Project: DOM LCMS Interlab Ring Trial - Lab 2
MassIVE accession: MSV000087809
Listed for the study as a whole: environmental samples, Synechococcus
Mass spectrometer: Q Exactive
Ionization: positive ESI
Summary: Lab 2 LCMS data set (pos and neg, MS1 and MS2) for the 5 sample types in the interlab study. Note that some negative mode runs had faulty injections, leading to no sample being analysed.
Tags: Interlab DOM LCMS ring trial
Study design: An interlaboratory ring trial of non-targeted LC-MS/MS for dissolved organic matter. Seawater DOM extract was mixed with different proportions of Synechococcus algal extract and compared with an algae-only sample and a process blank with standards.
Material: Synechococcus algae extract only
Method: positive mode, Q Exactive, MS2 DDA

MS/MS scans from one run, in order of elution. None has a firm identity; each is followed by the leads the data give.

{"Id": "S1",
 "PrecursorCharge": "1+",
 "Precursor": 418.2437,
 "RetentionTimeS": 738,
 "data": [[97.0651, 100, "C6H9O+"], [99.0444, 74, "C5H7O2+"], [123.0806, 73], [109.0651, 45, "C7H9O+"], [169.0858, 45, "C9H13O3+"], [113.0599, 41, "C6H9O2+"], [101.0601, 39, "C5H9O2+"], [95.0858, 37, "C7H11+"], [111.0809, 31, "C7H11O+"], [137.0959, 31], [115.0756, 30, "C6H11O2+"], [109.1015, 30, "C8H13+"], [121.1013, 28], [141.0908, 25, "C8H13O2+"], [99.0807, 24, "C6H11O+"], [157.0861, 23, "C8H13O3+"], [111.0444, 22, "C6H7O2+"], [139.0754, 21, "C8H11O2+"], [107.0858, 20, "C8H11+"], [125.0597, 19, "C7H9O2+"], [153.0907, 19, "C9H13O2+"], [127.0755, 18, "C7H11O2+"], [125.0960, 18], [81.0701, 17, "C6H9+"], [55.0546, 16, "C4H7+"], [93.0702, 14, "C7H9+"], [123.1165, 14, "C9H15+"], [183.1021, 14, "C10H15O3+"]]}
-> Best ion formula, uncertain: C20H36NO8+. Estimated probability 0.80.

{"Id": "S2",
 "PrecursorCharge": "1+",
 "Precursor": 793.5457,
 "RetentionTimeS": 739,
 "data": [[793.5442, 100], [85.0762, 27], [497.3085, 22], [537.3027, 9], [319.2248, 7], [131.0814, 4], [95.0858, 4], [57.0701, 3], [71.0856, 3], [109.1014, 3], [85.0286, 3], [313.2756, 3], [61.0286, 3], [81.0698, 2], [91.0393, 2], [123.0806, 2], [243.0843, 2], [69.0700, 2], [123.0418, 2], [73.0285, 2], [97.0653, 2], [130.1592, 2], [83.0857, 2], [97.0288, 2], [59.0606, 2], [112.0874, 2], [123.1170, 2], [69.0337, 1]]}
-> Best ion formula, uncertain: C40H82KO12+. Another ion of the same compound would help confirm this.

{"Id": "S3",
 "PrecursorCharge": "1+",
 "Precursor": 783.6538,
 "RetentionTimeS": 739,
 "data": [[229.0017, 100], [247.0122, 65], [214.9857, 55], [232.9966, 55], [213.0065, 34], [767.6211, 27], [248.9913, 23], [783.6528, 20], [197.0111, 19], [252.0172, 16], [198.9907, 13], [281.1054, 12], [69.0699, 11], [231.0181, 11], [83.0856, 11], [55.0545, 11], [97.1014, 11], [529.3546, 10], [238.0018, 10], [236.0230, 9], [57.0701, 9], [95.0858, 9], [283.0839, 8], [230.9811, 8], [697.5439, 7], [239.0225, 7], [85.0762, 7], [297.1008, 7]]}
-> Fragments with one fitting formula: 97.1014 C7H13+, 95.0858 C7H11+, 85.0762 C4H9N2+, 83.0856 C6H11+, 69.0699 C5H9+, 57.0701 C4H9+, 55.0545 C4H7+. No confident formula. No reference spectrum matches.

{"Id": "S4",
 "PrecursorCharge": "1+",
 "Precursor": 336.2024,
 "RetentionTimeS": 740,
 "data": [[97.0651, 100, "C6H9O+"], [115.0756, 97, "C6H11O2+"], [101.0601, 95, "C5H9O2+"], [123.0805, 79], [99.0443, 42, "C5H7O2+"], [169.0858, 42, "C9H13O3+"], [125.0598, 37, "C7H9O2+"], [109.0650, 34, "C7H9O+"], [95.0858, 24, "C7H11+"], [111.0443, 21, "C6H7O2+"], [145.0498, 17, "C6H9O4+"], [59.0494, 17, "C3H7O+"], [295.1147, 17], [157.0861, 16, "C8H13O3+"], [151.0966, 16, "C6H15O4+"], [89.0600, 16, "C4H9O2+"], [57.0338, 14, "C3H5O+"], [203.0914, 14, "C9H15O5+"], [164.1068, 14, "C10H14NO+"], [55.0545, 13, "C4H7+"], [113.0599, 12, "C6H9O2+"], [85.0286, 11, "C4H5O2+"], [141.0910, 11, "C8H13O2+"], [69.0699, 11, "C5H9+"], [127.0757, 10, "C7H11O2+"], [73.0649, 10, "C4H9O+"], [111.0805, 10, "C7H11O+"], [99.0806, 9, "C6H11O+"]]}
-> C15H30NO7+; most likely C15H26O7 as [M+NH4]+. No structure assigned. Estimated probability 0.89.

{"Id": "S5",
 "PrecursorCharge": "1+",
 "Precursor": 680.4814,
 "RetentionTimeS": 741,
 "data": [[495.2652, 100, "C30H40O4P+"], [439.2028, 54, "C26H32O4P+"], [551.3278, 51, "C34H48O4P+"], [607.3909, 48, "C38H56O4P+ loss of C4H11N"], [663.4542, 40, "C42H64O4P+ loss of NH3"], [383.1404, 25, "C22H24O4P+"], [57.0701, 10, "C4H9+ (piece *C(C)(C)C)"], [327.0782, 7, "C18H16O4P+"], [55.0292, 5], [97.0651, 4], [123.0804, 3], [99.0444, 2], [95.0857, 2], [109.1015, 2], [313.2742, 2], [113.0600, 2], [147.1171, 2], [81.0700, 2], [101.0601, 1], [85.0762, 1], [69.0699, 1], [121.1016, 1], [123.1167, 1], [133.1011, 1], [111.0803, 1], [107.0854, 1], [83.0853, 1], [67.0541, 1]]}
-> [M+NH4]+ of C42H63O4P, probably Tris(2,4-di-tert-butylphenyl)phosphate, CC(C)(C)c1ccc(OP(=O)(Oc2ccc(C(C)(C)C)cc2C(C)(C)C)Oc2ccc(C(C)(C)C)cc2C(C)(C)C)c(C(C)(C)C)c1. Class: Organic phosphoric acids and derivatives. Estimated probability 0.83.
Possible structures for C42H63O4P [M+NH4]+ (probability): Tris(2,4-di-tert-butylphenyl)phosphate, CC(C)(C)c1ccc(OP(=O)(Oc2ccc(C(C)(C)C)cc2C(C)(C)C)Oc2ccc(C(C)(C)C)cc2C(C)(C)C)c(C(C)(C)C)c1 (0.83); other (0.17)

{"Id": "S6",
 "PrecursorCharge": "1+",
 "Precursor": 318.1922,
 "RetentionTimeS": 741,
 "data": [[99.0444, 100, "C5H7O2+"], [97.0651, 94, "C6H9O+"], [101.0600, 63, "C5H9O2+"], [115.0756, 56, "C6H11O2+"], [157.0859, 40, "C8H13O3+"], [123.0806, 27], [109.0650, 20, "C7H9O+"], [169.0858, 19, "C9H13O3+"], [95.0858, 19, "C7H11+"], [113.0598, 18, "C6H9O2+"], [318.1939, 18, "C15H28NO6+ precursor"], [137.0961, 16], [111.0444, 14, "C6H7O2+"], [125.0598, 13, "C7H9O2+"], [109.1014, 12, "C8H13+"], [183.1021, 12, "C10H15O3+"], [155.1067, 12, "C9H15O2+"], [59.0494, 12, "C3H7O+"], [225.1122, 11, "C12H17O4+ loss of C3H11NO2"], [165.0906, 11, "C10H13O2+"], [141.0909, 11, "C8H13O2+"], [283.1540, 10, "C15H23O5+ loss of H2O + NH3"], [301.1652, 10, "C15H25O6+ loss of NH3"], [143.0704, 9, "C7H11O3+"], [127.0753, 9, "C7H11O2+"], [69.0698, 9, "C5H9+"], [111.0809, 9, "C7H11O+"], [97.1016, 8, "C7H13+"]]}
-> C15H28NO6+; most likely C15H24O6 as [M+NH4]+. No structure assigned. Estimated probability 0.87.

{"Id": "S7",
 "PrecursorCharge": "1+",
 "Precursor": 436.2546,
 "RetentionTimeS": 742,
 "data": [[97.0651, 100, "C6H9O+"], [99.0444, 88, "C5H7O2+"], [123.0805, 57], [113.0599, 48, "C6H9O2+"], [101.0600, 41, "C5H9O2+"], [111.0807, 29, "C7H11O+"], [95.0858, 27, "C7H11+"], [115.0756, 26, "C6H11O2+"], [55.0545, 23, "C4H7+"], [109.0651, 23, "C7H9O+"], [57.0337, 18, "C3H5O+"], [71.0492, 17, "C4H7O+"], [59.0493, 16, "C3H7O+"], [157.0862, 16, "C8H13O3+"], [127.1116, 16, "C8H15O+"], [95.0493, 16, "C6H7O+"], [109.1014, 16, "C8H13+"], [69.0699, 16, "C5H9+"], [73.0649, 15, "C4H9O+"], [99.0807, 15, "C6H11O+"], [125.0598, 14, "C7H9O2+"], [83.0491, 14, "C5H7O+"], [89.0599, 14, "C4H9O2+"], [121.1012, 13], [81.0700, 12, "C6H9+"], [137.0957, 12], [141.0910, 12, "C8H13O2+"], [127.0754, 12, "C7H11O2+"]]}
-> C20H38NO9+; most likely C20H34O9 as [M+NH4]+. No structure assigned. Estimated probability 0.85.

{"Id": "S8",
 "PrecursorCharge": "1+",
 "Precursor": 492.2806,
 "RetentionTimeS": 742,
 "data": [[97.0651, 100, "C6H9O+"], [99.0444, 65, "C5H7O2+"], [123.0805, 57], [113.0599, 46, "C6H9O2+"], [101.0601, 37, "C5H9O2+"], [95.0858, 33, "C7H11+"], [115.0757, 30, "C6H11O2+"], [111.0806, 29, "C7H11O+"], [109.0650, 28, "C7H9O+"], [109.1013, 23, "C8H13+"], [169.0857, 20, "C9H13O3+"], [55.0545, 19, "C4H7+"], [121.1013, 18], [137.0963, 18], [157.0859, 17, "C8H13O3+"], [99.0807, 17, "C6H11O+"], [69.0699, 17, "C5H9+"], [125.0596, 16, "C7H9O2+"], [81.0700, 15, "C6H9+"], [93.0702, 14, "C7H9+"], [57.0337, 14, "C3H5O+"], [139.0753, 14, "C8H11O2+"], [141.0912, 14, "C8H13O2+"], [107.0858, 13, "C8H11+"], [59.0494, 13, "C3H7O+"], [111.0439, 13, "C6H7O2+"], [85.0650, 13, "C5H9O+"], [71.0492, 12, "C4H7O+"]]}
-> Best ion formula, uncertain: C23H42NO10+. This spectrum alone may not be enough to confirm it. Estimated probability 0.59.

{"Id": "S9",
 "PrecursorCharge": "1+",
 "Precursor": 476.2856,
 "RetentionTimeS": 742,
 "data": [[97.0651, 100, "C6H9O+"], [123.0805, 74], [99.0443, 68, "C5H7O2+"], [113.0599, 39, "C6H9O2+"], [101.0601, 39, "C5H9O2+"], [109.0651, 36, "C7H9O+"], [95.0858, 36, "C7H11+"], [111.0806, 35, "C7H11O+"], [169.0858, 30, "C9H13O3+"], [115.0756, 29, "C6H11O2+"], [137.0959, 23], [121.1013, 22], [109.1014, 21, "C8H13+"], [89.0599, 21, "C4H9O2+"], [125.0600, 19, "C7H9O2+"], [139.0753, 18, "C8H11O2+"], [69.0698, 18, "C5H9+"], [99.0807, 18, "C6H11O+"], [93.0702, 17, "C7H9+"], [157.0857, 17, "C8H13O3+"], [107.0858, 16, "C8H11+"], [55.0545, 16, "C4H7+"], [153.0909, 15, "C9H13O2+"], [59.0493, 15, "C3H7O+"], [141.0910, 15, "C8H13O2+"], [133.0861, 15, "C6H13O3+"], [125.0961, 15], [81.0700, 14, "C6H9+"]]}
-> Best ion formula, uncertain: C23H42NO9+. Estimated probability 0.55.

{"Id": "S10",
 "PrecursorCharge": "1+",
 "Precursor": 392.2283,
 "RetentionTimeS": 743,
 "data": [[97.0651, 100, "C6H9O+"], [99.0443, 68, "C5H7O2+"], [113.0599, 60, "C6H9O2+"], [123.0806, 49], [101.0600, 48, "C5H9O2+"], [115.0755, 41, "C6H11O2+"], [109.0650, 40, "C7H9O+"], [111.0808, 28, "C7H11O+"], [95.0857, 23, "C7H11+"], [169.0857, 22, "C9H13O3+"], [149.0233, 20, "C8H5O3+"], [111.0442, 19, "C6H7O2+"], [69.0699, 18, "C5H9+"], [125.0597, 17, "C7H9O2+"], [59.0493, 17, "C3H7O+"], [109.1013, 16, "C8H13+"], [137.0961, 15], [55.0545, 15, "C4H7+"], [57.0337, 14, "C3H5O+"], [95.0495, 14, "C6H7O+"], [157.0860, 14, "C8H13O3+"], [81.0699, 13, "C6H9+"], [99.0807, 13, "C6H11O+"], [139.0751, 12, "C8H11O2+"], [71.0493, 12, "C4H7O+"], [121.1011, 12], [93.0701, 12, "C7H9+"], [73.0649, 11, "C4H9O+"]]}
-> Best ion formula, uncertain: C18H34NO8+. Estimated probability 0.64.

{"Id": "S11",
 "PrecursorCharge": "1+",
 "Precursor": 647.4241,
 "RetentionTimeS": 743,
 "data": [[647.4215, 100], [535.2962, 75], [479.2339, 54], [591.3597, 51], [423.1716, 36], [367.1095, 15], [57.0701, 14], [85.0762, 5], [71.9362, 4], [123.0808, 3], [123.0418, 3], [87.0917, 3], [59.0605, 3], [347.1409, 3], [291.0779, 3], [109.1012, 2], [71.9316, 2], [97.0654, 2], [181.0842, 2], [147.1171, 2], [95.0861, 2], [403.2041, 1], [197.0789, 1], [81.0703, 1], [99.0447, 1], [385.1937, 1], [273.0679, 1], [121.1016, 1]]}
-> Neutral losses: C4H8 to 591.3597. Fragments with one fitting formula: 85.0762 C4H9N2+, 57.0701 C4H9+. No confident formula. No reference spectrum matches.

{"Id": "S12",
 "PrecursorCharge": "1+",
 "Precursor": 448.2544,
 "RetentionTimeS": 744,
 "data": [[97.0651, 100, "C6H9O+"], [99.0443, 51, "C5H7O2+"], [123.0805, 49], [113.0600, 37, "C6H9O2+"], [109.0650, 36, "C7H9O+"], [115.0756, 36, "C6H11O2+"], [169.0859, 35, "C9H13O3+"], [101.0601, 33, "C5H9O2+"], [95.0858, 29, "C7H11+"], [111.0807, 26, "C7H11O+"], [125.0598, 19, "C7H9O2+"], [137.0957, 18], [139.0752, 18, "C8H11O2+"], [121.1013, 18], [141.0908, 17, "C8H13O2+"], [111.0444, 17, "C6H7O2+"], [99.0809, 16, "C6H11O+"], [157.0856, 15, "C8H13O3+"], [69.0699, 15, "C5H9+"], [81.0700, 14, "C6H9+"], [93.0703, 14, "C7H9+"], [57.0338, 14, "C3H5O+"], [59.0494, 14, "C3H7O+"], [153.0912, 13, "C9H13O2+"], [107.0857, 13, "C8H11+"], [127.0755, 12, "C7H11O2+"], [109.1013, 12, "C8H13+"], [125.0961, 12]]}
-> Best ion formula, uncertain: C21H38NO9+. Another ion of the same compound would help confirm this. Estimated probability 0.76.

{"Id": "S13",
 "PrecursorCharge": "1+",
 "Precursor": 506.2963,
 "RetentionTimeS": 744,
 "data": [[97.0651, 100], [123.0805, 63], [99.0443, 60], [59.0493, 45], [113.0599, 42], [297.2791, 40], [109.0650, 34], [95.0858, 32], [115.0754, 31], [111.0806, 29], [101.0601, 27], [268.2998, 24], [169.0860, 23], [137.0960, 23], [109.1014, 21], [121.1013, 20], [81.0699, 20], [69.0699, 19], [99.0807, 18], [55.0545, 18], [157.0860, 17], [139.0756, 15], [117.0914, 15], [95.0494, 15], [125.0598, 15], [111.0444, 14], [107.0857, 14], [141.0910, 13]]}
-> Tentative formulas, best first: C24H44NO10+, score 0.84. If right, neutral C24H40O10, [M+NH4]+. If C24H44NO10+: main product ions: 297.2791 C19H37O2+, 268.2998 C18H38N+, 169.0860 C9H13O3+, 157.0860 C8H13O3+, 141.0910 C8H13O2+, 139.0756 C8H11O2+, 125.0598 C7H9O2+, 117.0914 C6H13O2+, 115.0754 C6H11O2+, 113.0599 C6H9O2+, 111.0806 C7H11O+, 111.0444 C6H7O2+, 109.1014 C8H13+, 109.0650 C7H9O+, 107.0857 C8H11+, 101.0601 C5H9O2+, 99.0807 C6H11O+, 99.0443 C5H7O2+, 97.0651 C6H9O+, 95.0858 C7H11+, 95.0494 C6H7O+, 81.0699 C6H9+, 69.0699 C5H9+, 59.0493 C3H7O+, 55.0545 C4H7+. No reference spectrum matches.

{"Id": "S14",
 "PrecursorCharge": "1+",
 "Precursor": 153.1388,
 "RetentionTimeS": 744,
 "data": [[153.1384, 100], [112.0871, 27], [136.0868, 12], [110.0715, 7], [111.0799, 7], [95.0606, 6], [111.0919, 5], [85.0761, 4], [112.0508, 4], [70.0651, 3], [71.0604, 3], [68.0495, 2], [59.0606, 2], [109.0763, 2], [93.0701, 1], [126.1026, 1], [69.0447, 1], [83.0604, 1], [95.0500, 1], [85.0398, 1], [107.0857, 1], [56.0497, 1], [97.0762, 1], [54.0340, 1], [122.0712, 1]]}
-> Best ion formula, uncertain: C9H17N2+.

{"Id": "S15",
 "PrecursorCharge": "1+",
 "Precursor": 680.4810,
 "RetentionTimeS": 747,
 "data": [[495.2649, 100, "C30H40O4P+"], [439.2025, 54, "C26H32O4P+"], [607.3905, 50, "C38H56O4P+ loss of C4H11N"], [551.3274, 50, "C34H48O4P+"], [663.4540, 42, "C42H64O4P+ loss of NH3"], [383.1403, 24, "C22H24O4P+"], [57.0701, 9, "C4H9+ (piece *C(C)(C)C)"], [327.0782, 6, "C18H16O4P+"], [55.0291, 5]]}
-> [M+NH4]+ of C42H63O4P, probably Tris(2,4-di-tert-butylphenyl)phosphate, CC(C)(C)c1ccc(OP(=O)(Oc2ccc(C(C)(C)C)cc2C(C)(C)C)Oc2ccc(C(C)(C)C)cc2C(C)(C)C)c(C(C)(C)C)c1. Class: Organic phosphoric acids and derivatives. Estimated probability 0.85.
Possible structures for C42H63O4P [M+NH4]+ (probability): Tris(2,4-di-tert-butylphenyl)phosphate, CC(C)(C)c1ccc(OP(=O)(Oc2ccc(C(C)(C)C)cc2C(C)(C)C)Oc2ccc(C(C)(C)C)cc2C(C)(C)C)c(C(C)(C)C)c1 (0.85); other (0.15)
